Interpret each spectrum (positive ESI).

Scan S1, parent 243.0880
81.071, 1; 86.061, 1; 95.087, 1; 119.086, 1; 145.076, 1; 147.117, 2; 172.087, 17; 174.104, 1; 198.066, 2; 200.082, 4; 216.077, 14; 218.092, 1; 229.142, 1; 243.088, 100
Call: Likely lumichrome, Cc1cc2nc3[nH]c(=O)[nH]c(=O)c3nc2cc1C (C12H10N4O2, [M+H]+). Elutes at 0.1 min.
Fragment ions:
243.088: C12H11N4O2+ (precursor)
216.077: C11H10N3O2+
200.082: C11H10N3O+
198.066: C11H8N3O+
172.087: C10H10N3+
145.076: C9H9N2+
Candidates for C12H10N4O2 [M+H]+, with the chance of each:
lumichrome, Cc1cc2nc3[nH]c(=O)[nH]c(=O)c3nc2cc1C: 0.77
something else: 0.23

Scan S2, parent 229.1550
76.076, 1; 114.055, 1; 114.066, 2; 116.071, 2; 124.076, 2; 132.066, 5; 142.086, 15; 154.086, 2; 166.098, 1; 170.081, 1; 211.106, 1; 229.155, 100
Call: Best ion formula, uncertain: C11H21N2O3+. Elutes at 0.3 min.
Fragment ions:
229.155: C11H21N2O3+ (precursor)
170.081: C8H12NO3+
154.086: C8H12NO2+
142.086: C7H12NO2+
132.066: C5H10NO3+
124.076: C7H10NO+
116.071: C5H10NO2+
114.055: C5H8NO2+
76.076: C3H10NO+

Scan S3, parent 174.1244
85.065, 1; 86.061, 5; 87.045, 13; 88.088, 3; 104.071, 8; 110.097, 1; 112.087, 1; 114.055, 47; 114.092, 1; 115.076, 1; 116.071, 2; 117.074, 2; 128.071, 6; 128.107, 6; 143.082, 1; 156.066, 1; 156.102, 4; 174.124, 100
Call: Best ion formula, uncertain: C7H16N3O2+. Elutes at 0.4 min.
Fragment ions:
174.124: C7H16N3O2+ (precursor)
128.071: C6H10NO2+
114.055: C5H8NO2+
104.071: C4H10NO2+
88.088: C3H10N3+
87.045: C4H7O2+
86.061: C4H8NO+
Candidates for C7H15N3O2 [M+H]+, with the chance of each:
CN=C(NC)NCCCC(=O)O (in silico): 0.17
something else: 0.83

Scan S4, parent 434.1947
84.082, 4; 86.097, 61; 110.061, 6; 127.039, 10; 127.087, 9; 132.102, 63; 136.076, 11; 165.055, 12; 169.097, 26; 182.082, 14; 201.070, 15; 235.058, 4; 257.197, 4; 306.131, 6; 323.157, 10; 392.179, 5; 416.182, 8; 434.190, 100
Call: Fragments with one fitting formula: 136.076 C8H10NO+, 132.102 C6H14NO2+, 127.087 C6H11N2O+, 127.039 C6H7O3+, 110.061 C6H8NO+, 86.097 C5H12N+, 84.082 C5H10N+. Possible markers: 136.076 (tyrosine immonium), 86.097 (leucine or isoleucine immonium). Candidate ion formulas, none certain: C18H32N3O7S+ (score 0.37, explains 87%). Elutes at 0.5 min.

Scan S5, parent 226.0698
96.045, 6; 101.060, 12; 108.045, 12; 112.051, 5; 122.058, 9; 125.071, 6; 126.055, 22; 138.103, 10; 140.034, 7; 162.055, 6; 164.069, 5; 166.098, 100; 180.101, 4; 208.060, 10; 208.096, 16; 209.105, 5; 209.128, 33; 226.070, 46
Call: Best ion formula, uncertain: C8H13NNaO5+. This ion alone may not settle the call. Elutes at 0.5 min.

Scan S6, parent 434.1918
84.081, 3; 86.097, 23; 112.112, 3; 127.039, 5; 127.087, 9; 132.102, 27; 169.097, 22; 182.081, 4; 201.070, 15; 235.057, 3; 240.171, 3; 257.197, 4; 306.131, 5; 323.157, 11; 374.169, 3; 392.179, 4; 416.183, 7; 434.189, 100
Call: Mass differences fit H2O to 416.183. Fragments with one fitting formula: 132.102 C6H14NO2+, 127.087 C6H11N2O+, 127.039 C6H7O3+, 112.112 C7H14N+, 86.097 C5H12N+, 84.081 C5H10N+. Possible markers: 86.097 (leucine or isoleucine immonium). Elutes at 0.5 min.

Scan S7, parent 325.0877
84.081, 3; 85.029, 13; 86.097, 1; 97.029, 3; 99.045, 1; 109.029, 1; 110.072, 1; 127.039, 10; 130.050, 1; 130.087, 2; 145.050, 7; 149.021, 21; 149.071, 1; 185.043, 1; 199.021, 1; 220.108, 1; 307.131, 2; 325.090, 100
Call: Fragments with one fitting formula: 130.087 C6H12NO2+, 109.029 C6H5O2+, 99.045 C5H7O2+, 97.029 C5H5O2+, 86.097 C5H12N+, 85.029 C4H5O2+, 84.081 C5H10N+. Possible markers: 84.081 (lysine or pipecolate immonium). Elutes at 0.6 min.

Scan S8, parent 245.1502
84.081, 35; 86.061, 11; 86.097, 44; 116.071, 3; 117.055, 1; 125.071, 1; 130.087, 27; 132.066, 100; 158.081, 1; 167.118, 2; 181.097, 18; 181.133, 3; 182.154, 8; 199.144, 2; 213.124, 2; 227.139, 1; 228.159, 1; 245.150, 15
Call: [M+H]+ of C11H20N2O4; a weak lead is CC(C)CC(N)C(=O)N1CC(O)CC1C(=O)O or something close to it. Likely class: Carboxylic acids and derivatives. Elutes at 0.6 min.
Fragment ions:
245.150: C11H21N2O4+ (precursor)
181.097: C9H13N2O2+
132.066: C5H10NO3+
130.087: C6H12NO2+
86.097: C5H12N+
86.061: C4H8NO+
84.081: C5H10N+
Candidates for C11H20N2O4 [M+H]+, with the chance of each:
CC(C)CC(N)C(=O)N1CC(O)CC1C(=O)O: 0.65
isoleucyl-hydroxyproline, CCC(C)C(N)C(=O)N1CC(O)CC1C(=O)O: 0.13
something else: 0.22

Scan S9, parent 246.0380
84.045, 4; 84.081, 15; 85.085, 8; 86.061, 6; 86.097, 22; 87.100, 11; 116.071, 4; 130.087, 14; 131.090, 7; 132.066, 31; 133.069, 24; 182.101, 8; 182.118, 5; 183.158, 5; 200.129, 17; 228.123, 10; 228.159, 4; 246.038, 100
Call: Fragments with one fitting formula: 132.066 C5H10NO3+, 86.061 C4H8NO+, 84.045 C4H6NO+. Elutes at 0.6 min.

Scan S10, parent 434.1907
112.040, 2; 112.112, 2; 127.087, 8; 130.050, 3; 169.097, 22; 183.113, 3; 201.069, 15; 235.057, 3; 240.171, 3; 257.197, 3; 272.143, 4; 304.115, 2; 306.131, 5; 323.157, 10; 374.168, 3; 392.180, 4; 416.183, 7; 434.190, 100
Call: Likely formula C17H31N5O4S2 ([M+H]+, ion C17H32N5O4S2+). Elutes at 0.6 min.
Fragment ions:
434.190: C17H32N5O4S2+ (precursor)
392.180: C15H30N5O3S2+
374.168: C15H28N5O2S2+
323.157: C12H27N4O2S2+
306.131: C12H24N3O2S2+
304.115: C12H22N3O2S2+
272.143: C12H22N3O2S+
257.197: C12H25N4O2+
240.171: C12H22N3O2+
183.113: C9H15N2O2+
169.097: C8H13N2O2+
130.050: C5H8NO3+
127.087: C6H11N2O+
112.112: C7H14N+
112.040: C5H6NO2+

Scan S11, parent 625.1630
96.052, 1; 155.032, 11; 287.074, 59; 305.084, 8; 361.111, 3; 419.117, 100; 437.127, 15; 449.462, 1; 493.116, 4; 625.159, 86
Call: Likely formula C22H34O19 ([M+Na]+, ion C22H34NaO19+). Elutes at 0.6 min.
Fragment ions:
625.159: C22H34NaO19+ (precursor)
437.127: C15H26NaO13+
419.117: C15H24NaO12+
305.084: C10H18NaO9+
287.074: C10H16NaO8+
155.032: C5H8NaO4+
Candidates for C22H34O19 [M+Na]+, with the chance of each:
Ribocitrin, O=C(O)CCC(CC(=O)O)(OC1OC(CO)C(OC2OC(CO)C(O)C2OC2OC(CO)C(O)C2O)C1O)C(=O)O: 0.46
O=C(O)CCC(CC(=O)O)(OC1OC(CO)C(OC2OC(CO)C(O)C2O)C1OC1OC(CO)C(O)C1O)C(=O)O: 0.18
something else: 0.36

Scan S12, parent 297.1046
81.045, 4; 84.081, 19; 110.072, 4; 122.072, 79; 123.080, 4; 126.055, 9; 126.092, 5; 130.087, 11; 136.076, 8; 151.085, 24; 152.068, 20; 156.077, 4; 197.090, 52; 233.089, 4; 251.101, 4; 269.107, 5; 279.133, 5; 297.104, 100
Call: Fragments with one fitting formula: 136.076 C8H10NO+, 130.087 C6H12NO2+, 126.092 C7H12NO+, 126.055 C6H8NO2+, 84.081 C5H10N+, 81.045 C4H5N2+. Possible markers: 84.081 (lysine or pipecolate immonium). Elutes at 0.7 min.

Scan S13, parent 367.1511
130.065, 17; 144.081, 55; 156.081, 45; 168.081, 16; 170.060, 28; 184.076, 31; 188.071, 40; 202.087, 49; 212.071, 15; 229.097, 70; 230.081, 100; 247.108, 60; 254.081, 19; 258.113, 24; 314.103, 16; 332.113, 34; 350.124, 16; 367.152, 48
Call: Mass differences fit H2O + NH3 to 332.113. Candidate ion formulas, none certain: C17H23N2O7+ (score 0.75, explains 97%). Top candidate: [M+H]+ of C17H22N2O7. If C17H23N2O7+: main product ions: 350.124 C17H20NO7+, 332.113 C17H18NO6+, 314.103 C17H16NO5+, 258.113 C15H16NO3+, 254.081 C15H12NO3+, 247.108 C13H15N2O3+, 230.081 C13H12NO3+, 229.097 C13H13N2O2+, 202.087 C12H12NO2+, 188.071 C11H10NO2+, 184.076 C12H10NO+, 170.060 C11H8NO+, 168.081 C12H10N+, 156.081 C11H10N+, 144.081 C10H10N+, 130.065 C9H8N+. Elutes at 0.7 min.

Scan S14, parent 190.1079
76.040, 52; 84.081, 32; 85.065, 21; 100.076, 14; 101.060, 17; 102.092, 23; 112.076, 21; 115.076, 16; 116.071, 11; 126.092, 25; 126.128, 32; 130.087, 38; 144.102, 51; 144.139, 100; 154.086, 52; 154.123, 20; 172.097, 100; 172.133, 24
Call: The ion is C8H16NO4+. A better scan would help confirm this. Elutes at 0.7 min.
Fragment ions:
172.097: C8H14NO3+
154.086: C8H12NO2+
144.102: C7H14NO2+
130.087: C6H12NO2+
126.092: C7H12NO+
116.071: C5H10NO2+
115.076: C6H11O2+
112.076: C6H10NO+
102.092: C5H12NO+
101.060: C5H9O2+
100.076: C5H10NO+
85.065: C5H9O+
84.081: C5H10N+
76.040: C2H6NO2+

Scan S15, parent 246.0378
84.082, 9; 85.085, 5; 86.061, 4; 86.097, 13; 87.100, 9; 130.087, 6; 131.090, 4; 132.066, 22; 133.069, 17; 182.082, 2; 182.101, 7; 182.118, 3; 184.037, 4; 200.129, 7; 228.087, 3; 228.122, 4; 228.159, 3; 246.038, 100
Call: Fragments with one fitting formula: 132.066 C5H10NO3+, 86.061 C4H8NO+. Elutes at 0.7 min.

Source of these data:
Organism: Mus musculus
Acquired on: Q Exactive
Study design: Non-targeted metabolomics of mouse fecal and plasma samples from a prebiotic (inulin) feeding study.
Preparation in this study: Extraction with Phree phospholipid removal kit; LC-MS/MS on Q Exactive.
Extract: Phree phospholipid removal kit
Treatment: inulin prebiotic
Project: Plasma and Fecal Samples
